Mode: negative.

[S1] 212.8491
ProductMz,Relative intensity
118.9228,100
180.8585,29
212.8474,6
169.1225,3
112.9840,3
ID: Reads as inorganic or metal-containing ion. Confidence 0.80. The spectrum may be mixed. Eluted at 24.6 min. Energy setting: 21.5.

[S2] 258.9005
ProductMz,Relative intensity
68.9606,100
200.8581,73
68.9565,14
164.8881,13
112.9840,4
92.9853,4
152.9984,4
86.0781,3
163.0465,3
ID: Reads as inorganic or metal-containing ion. Confidence 0.80. Eluted at 24.6 min. Energy setting: 21.5.

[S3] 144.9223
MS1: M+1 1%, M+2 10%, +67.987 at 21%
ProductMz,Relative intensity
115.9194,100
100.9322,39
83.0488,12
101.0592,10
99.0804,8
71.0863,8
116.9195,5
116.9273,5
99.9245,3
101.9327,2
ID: Reads as inorganic or metal-containing ion. Confidence 0.80. Eluted at 24.6 min. Energy setting: 21.5.

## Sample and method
Organism or sample type: Solanum lycopersicum
Mass spectrometer: Thermo Q Exactive Plus Orbitrap
Sample metadata: strain: Moneymaker; treatment: hypoxia (48 h waterlogging); extract: isopropanol/chloroform/methanol lipid extraction; material: roots; method: C30 reversed phase, negative mode; chromatography: Reversed phase; Thermo Accucore C30 (150 x 2.1mm,2.6um)
Data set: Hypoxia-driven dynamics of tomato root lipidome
